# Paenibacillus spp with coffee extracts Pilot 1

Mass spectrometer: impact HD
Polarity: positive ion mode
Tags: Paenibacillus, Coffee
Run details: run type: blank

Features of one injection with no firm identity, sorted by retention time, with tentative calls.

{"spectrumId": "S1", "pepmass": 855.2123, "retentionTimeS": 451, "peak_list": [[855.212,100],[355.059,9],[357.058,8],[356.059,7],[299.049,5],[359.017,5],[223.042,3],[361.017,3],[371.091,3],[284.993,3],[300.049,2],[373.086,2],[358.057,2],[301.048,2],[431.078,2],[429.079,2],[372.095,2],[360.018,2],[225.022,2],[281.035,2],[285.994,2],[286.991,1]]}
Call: Best ion formula, uncertain: C42H40NaO18+. This scan alone may not settle the call.
Annotated peaks: m/z 855.212 C42H40NaO18+ precursor; m/z 429.079 C19H18NaO10+; m/z 371.091 C23H15O5+; m/z 361.017 C14H10NaO10+; m/z 357.058 C16H14NaO8+; m/z 301.048 C17H10NaO4+; m/z 284.993 C3H9O15+; m/z 225.022 C4H10NaO9+; m/z 223.042 C5H12NaO8+

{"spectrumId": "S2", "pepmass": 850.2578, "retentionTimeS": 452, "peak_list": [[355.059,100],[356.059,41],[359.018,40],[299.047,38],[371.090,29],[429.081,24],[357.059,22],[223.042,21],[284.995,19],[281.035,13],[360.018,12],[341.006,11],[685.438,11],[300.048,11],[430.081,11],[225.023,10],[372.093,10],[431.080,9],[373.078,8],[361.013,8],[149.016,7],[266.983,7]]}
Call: Best ion formula, uncertain: C42H44NO18+. Another ion of the same compound would help confirm this.
Annotated peaks: m/z 431.080 C17H19O13+; m/z 429.081 C21H17O10+; m/z 373.078 C15H17O11+; m/z 371.090 C23H15O5+; m/z 360.018 C12H10NO12+; m/z 357.059 C18H13O8+; m/z 356.059 C11H16O13+•; m/z 284.995 C3H9O15+; m/z 281.035 C5H13O13+; m/z 266.983 C3H7O14+

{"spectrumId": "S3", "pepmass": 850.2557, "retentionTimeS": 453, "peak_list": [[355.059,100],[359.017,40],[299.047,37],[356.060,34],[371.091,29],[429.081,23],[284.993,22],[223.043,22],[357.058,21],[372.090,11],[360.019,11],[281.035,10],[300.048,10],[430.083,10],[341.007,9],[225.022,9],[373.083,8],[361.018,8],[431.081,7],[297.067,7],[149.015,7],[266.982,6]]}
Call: Best ion formula, uncertain: C42H44NO18+. Another ion of the same compound would help confirm this.
Annotated peaks: m/z 431.081 C17H19O13+; m/z 429.081 C21H17O10+; m/z 371.091 C23H15O5+; m/z 361.018 C16H9O10+; m/z 284.993 C3H9O15+; m/z 281.035 C5H13O13+; m/z 266.982 C3H7O14+

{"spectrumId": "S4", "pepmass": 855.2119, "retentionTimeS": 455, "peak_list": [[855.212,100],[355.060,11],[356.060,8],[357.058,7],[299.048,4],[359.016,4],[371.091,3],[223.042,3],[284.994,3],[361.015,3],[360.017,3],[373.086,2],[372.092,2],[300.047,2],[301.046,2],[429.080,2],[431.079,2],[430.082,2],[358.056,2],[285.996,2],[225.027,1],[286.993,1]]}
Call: Best ion formula, uncertain: C42H40NaO18+. This scan alone may not settle the call.
Annotated peaks: m/z 855.212 C42H40NaO18+ precursor; m/z 431.079 C15H20NaO13+; m/z 371.091 C23H15O5+; m/z 357.058 C16H14NaO8+; m/z 301.046 C17H10NaO4+; m/z 285.996 C10H6O10+•; m/z 284.994 C3H9O15+; m/z 223.042 C5H12NaO8+

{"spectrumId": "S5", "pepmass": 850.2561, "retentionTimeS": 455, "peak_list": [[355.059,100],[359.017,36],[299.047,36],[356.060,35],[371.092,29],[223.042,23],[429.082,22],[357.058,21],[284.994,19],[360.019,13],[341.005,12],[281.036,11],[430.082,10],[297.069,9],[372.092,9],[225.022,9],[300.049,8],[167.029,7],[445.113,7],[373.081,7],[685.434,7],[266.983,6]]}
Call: Best ion formula, uncertain: C42H44NO18+. Another ion of the same compound would help confirm this.
Annotated peaks: m/z 445.113 C22H21O10+; m/z 430.082 C13H20NO15+; m/z 429.082 C21H17O10+; m/z 372.092 C15H18NO10+; m/z 371.092 C23H15O5+; m/z 284.994 C3H9O15+; m/z 281.036 C5H13O13+; m/z 266.983 C3H7O14+

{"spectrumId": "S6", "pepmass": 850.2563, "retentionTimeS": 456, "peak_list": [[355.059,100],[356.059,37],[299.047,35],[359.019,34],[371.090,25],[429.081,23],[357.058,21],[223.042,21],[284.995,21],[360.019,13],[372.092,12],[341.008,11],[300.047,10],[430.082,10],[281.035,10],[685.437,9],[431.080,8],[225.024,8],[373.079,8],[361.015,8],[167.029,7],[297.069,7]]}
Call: Best ion formula, uncertain: C42H44NO18+. Another ion of the same compound would help confirm this.
Annotated peaks: m/z 431.080 C17H19O13+; m/z 429.081 C21H17O10+; m/z 371.090 C23H15O5+; m/z 284.995 C3H9O15+; m/z 281.035 C5H13O13+; m/z 225.024 C6H9O9+

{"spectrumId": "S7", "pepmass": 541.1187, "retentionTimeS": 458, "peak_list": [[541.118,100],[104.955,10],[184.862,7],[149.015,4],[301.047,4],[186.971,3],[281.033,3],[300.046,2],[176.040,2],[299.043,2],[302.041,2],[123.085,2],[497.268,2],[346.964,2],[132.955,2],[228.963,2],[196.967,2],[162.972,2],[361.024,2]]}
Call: Reads as inorganic or metal-containing ion. This scan alone may not settle the call.

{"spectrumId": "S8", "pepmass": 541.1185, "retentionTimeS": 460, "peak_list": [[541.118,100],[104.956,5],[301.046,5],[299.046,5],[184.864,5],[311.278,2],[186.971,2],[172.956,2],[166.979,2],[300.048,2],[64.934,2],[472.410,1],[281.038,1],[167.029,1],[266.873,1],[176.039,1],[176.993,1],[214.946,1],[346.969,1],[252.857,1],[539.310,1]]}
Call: Reads as inorganic or metal-containing ion.

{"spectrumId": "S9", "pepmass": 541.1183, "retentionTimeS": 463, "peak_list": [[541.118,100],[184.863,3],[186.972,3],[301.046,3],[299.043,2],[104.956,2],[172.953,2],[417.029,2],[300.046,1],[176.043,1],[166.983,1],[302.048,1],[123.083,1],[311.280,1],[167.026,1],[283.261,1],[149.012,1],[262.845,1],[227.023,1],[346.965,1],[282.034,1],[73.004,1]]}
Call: Reads as inorganic or metal-containing ion. This scan alone may not settle the call.

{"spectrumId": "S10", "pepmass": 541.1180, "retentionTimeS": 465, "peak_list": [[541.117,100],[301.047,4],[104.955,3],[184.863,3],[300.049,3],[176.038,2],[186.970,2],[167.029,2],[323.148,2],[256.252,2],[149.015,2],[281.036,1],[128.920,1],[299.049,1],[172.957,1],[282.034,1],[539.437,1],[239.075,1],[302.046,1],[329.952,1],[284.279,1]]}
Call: Reads as inorganic or metal-containing ion. This scan alone may not settle the call.

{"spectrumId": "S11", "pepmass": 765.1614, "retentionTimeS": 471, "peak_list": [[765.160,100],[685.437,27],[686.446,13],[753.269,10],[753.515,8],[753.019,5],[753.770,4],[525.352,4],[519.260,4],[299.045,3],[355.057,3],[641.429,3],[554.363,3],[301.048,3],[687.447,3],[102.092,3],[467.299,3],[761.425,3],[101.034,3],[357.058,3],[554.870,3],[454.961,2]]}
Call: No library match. No confident formula.

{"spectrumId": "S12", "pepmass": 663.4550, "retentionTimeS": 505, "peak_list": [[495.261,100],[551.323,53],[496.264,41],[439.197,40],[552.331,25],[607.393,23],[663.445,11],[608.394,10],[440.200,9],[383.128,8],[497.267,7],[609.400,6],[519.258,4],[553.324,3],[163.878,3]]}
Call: Best ion formula, uncertain: C42H64O4P+. This spectrum alone may not be enough to confirm it.

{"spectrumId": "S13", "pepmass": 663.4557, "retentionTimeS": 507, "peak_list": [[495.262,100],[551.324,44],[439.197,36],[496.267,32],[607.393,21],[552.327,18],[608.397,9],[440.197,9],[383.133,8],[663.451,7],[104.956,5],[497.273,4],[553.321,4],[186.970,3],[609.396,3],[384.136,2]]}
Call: Best ion formula, uncertain: C42H64O4P+. This spectrum alone may not be enough to confirm it.

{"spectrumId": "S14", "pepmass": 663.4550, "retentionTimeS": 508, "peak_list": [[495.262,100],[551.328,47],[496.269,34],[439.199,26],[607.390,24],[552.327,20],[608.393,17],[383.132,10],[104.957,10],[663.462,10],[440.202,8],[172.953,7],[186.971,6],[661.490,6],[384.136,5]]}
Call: Best ion formula, uncertain: C42H64O4P+. This spectrum alone may not be enough to confirm it.

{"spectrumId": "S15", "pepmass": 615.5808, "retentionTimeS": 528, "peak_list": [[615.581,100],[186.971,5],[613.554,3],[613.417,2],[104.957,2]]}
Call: Reads as inorganic or metal-containing ion.

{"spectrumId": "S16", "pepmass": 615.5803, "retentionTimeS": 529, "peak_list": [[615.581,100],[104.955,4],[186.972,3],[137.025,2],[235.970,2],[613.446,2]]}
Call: Reads as inorganic or metal-containing ion.

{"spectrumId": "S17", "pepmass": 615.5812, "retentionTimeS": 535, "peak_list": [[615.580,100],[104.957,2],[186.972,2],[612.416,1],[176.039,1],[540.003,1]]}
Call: Reads as inorganic or metal-containing ion. This scan alone may not settle the call.

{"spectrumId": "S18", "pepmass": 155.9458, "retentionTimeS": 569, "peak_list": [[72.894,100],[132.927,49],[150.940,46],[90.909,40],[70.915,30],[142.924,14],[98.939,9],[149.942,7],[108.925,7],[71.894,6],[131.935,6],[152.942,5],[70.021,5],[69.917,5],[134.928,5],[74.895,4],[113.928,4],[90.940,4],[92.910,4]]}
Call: Reads as inorganic or metal-containing ion.

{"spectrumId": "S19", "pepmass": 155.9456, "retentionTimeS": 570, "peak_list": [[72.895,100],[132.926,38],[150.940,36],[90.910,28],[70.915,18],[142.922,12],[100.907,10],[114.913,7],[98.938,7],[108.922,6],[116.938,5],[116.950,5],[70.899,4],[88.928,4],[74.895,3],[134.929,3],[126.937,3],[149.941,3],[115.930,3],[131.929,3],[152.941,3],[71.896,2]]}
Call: Reads as inorganic or metal-containing ion.

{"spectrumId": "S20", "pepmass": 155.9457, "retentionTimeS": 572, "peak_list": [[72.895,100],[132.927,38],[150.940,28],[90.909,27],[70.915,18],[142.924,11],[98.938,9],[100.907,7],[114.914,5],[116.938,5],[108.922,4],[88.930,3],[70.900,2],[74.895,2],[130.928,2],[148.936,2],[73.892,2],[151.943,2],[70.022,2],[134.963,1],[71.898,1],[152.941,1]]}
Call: Reads as inorganic or metal-containing ion.

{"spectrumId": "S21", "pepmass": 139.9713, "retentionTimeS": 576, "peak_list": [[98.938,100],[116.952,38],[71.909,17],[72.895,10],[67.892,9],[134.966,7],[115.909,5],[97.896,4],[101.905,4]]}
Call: Reads as inorganic or metal-containing ion.

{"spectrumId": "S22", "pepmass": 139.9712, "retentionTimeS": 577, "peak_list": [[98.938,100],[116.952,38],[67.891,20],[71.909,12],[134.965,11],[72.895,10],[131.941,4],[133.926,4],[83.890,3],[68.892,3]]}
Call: Reads as inorganic or metal-containing ion.
